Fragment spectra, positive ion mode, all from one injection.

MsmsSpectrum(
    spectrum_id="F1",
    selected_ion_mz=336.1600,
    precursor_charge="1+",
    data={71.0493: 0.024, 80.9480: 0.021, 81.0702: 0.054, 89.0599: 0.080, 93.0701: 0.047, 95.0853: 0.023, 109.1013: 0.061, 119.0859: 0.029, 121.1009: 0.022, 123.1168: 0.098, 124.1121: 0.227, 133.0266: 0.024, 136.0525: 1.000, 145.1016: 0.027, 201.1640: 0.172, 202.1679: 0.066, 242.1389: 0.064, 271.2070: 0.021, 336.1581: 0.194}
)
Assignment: Candidate ion formulas, none certain: C21H22NO3+, score 0.86. If right, neutral C21H21NO3, [M+H]+. If C21H22NO3+: main product ions: 124.1121 C8H14N+, 123.1168 C9H15+, 109.1013 C8H13+, 93.0701 C7H9+, 81.0702 C6H9+. Retention time: 226 s.

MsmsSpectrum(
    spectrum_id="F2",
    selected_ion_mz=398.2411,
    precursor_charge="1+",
    data={52.9720: 0.062, 57.0704: (0.140, "C4H9+"), 69.0700: (0.063, "C5H9+"), 80.9483: 0.067, 81.0701: (0.236, "C6H9+"), 89.0600: 0.072, 93.0694: (0.072, "C7H9+"), 95.0857: (0.067, "C7H11+"), 101.0712: (0.076, "C4H9N2O+"), 107.0852: (0.095, "C8H11+"), 109.1014: (0.089, "C8H13+"), 121.1012: (0.128, "C9H13+"), 135.1167: (0.082, "C10H15+"), 201.1650: 0.071, 254.7281: 0.068, 357.2037: (0.544, "C18H28N3NaO3+•"), 379.3207: 0.082, 398.2414: (1.000, "C21H33N3NaO3+ (precursor)")}
)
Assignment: Tentatively CC(C)(C)C(=O)Nc1cc(NC(=O)C(C)(C)C)cc(NC(=O)C(C)(C)C)c1 (C21H33N3O3, [M+Na]+). This ion alone may not settle the call. Estimated probability 0.52. Retention time: 225 s.

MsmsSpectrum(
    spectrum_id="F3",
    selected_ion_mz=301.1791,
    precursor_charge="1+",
    data={58.0656: 0.080, 69.0702: (0.053, "C5H9+"), 79.0541: (0.046, "C6H7+"), 81.0701: (0.060, "C6H9+"), 83.0859: (0.047, "C6H11+"), 89.0598: 0.240, 95.0856: (0.190, "C7H11+"), 97.0648: (0.042, "C6H9O+"), 97.1008: (0.051, "C7H13+"), 107.0856: (0.053, "C8H11+"), 109.1012: (0.307, "C8H13+"), 121.1013: (0.065, "C9H13+"), 123.1165: (0.068, "C9H15+"), 131.0852: (0.327, "C10H11+"), 133.0861: 0.079, 143.0863: (0.041, "C11H11+"), 157.1013: (0.050, "C12H13+"), 221.1903: 0.070, 255.1747: (0.389, "C18H23O+"), 256.2267: 0.041, 283.1714: 0.050, 301.1794: (1.000, "C19H25O3+ (precursor)")}
)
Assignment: C19H25O3+; most likely C19H24O3 as [M+H]+. No structure assigned. Estimated probability 0.82. Retention time: 227 s.
Ranked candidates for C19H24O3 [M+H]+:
  Angustanoic acid G, CC(=O)c1ccc2c(c1)CCC1C(C)(C(=O)O)CCCC21C 38%
  something else 62%

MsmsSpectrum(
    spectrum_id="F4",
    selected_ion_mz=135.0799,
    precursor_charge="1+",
    data={79.0544: 0.030, 91.0543: (0.103, "C7H7+"), 105.0699: (0.102, "C8H9+"), 107.0856: (1.000, "C8H11+"), 108.0889: 0.058, 109.0648: (0.072, "C7H9O+"), 119.0605: 0.021, 135.0805: (0.117, "C9H11O+ (precursor)")}
)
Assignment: C9H11O+; most likely C9H10O as [M+H]+. No structure assigned. Estimated probability 0.88. Retention time: 231 s.
Ranked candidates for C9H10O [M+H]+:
  3,4-Dimethylbenzaldehyde, Cc1ccc(C=O)cc1C 15%
  2,4-Dimethylbenzaldehyde, Cc1ccc(C=O)c(C)c1 7%
  3,5-Dimethylbenzaldehyde, Cc1cc(C)cc(C=O)c1 4%
  something else 74%

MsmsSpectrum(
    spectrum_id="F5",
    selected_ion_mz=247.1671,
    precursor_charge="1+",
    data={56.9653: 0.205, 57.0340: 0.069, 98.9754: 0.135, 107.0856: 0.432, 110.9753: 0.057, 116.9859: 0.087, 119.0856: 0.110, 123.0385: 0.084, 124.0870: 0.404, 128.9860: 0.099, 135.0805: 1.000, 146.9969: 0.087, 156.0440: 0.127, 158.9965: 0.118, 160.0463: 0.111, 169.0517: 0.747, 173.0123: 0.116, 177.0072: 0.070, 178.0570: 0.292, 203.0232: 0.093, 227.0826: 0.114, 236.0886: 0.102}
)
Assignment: The ion is C12H19N6+. A better scan would help confirm this. Much of the strong signal is not assigned to this ion. Retention time: 230 s.

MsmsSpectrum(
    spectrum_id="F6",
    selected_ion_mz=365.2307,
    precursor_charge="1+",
    data={67.0547: (0.034, "C5H7+"), 69.0704: (0.040, "C5H9+"), 81.0704: (0.069, "C6H9+"), 82.9452: 0.051, 97.0656: (0.029, "C6H9O+"), 107.0858: (0.070, "C8H11+"), 109.1021: (0.030, "C8H13+"), 115.0755: (0.046, "C6H11O2+"), 124.1335: 0.029, 129.0909: (0.039, "C7H13O2+"), 144.8759: 0.030, 161.0970: (0.033, "C11H13O+"), 339.3590: 0.035, 365.2306: (1.000, "C21H33O5+ (precursor)")}
)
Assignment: Best ion formula, uncertain: C21H33O5+. A better scan would help confirm this. Estimated probability 0.80. Retention time: 228 s.

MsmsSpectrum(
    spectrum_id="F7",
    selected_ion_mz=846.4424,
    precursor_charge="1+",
    data={69.0338: 0.039, 107.0855: (0.043, "C8H11+"), 111.0443: 0.021, 119.0856: (1.000, "C9H11+"), 120.0889: 0.037, 129.0547: 0.028, 135.0805: (0.296, "C9H11O+"), 147.0653: 0.030, 281.1381: (0.043, "C15H21O5+"), 415.2120: (0.121, "C24H31O6+")}
)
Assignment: Best ion formula, uncertain: C48H64NO12+. This ion alone may not settle the call. Estimated probability 0.71. Retention time: 232 s.

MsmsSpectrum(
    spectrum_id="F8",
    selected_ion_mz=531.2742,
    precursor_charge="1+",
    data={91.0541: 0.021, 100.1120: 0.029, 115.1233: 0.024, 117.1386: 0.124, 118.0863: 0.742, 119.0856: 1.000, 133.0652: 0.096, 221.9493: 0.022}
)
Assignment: Low-mass fragments fit 119.0856 C9H11+, 118.0863 C5H12NO2+, 117.1386 C6H17N2+. Candidate ion formulas, none certain: C25H43N2O8S+, score 0.45. Retention time: 232 s.

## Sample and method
Source given for the study: environmental samples
Mass spectrometer: Q Exactive
Preparation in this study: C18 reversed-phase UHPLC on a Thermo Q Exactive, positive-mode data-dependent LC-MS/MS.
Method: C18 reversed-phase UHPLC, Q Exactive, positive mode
Title: EMP 500 Metabolomics
Keywords: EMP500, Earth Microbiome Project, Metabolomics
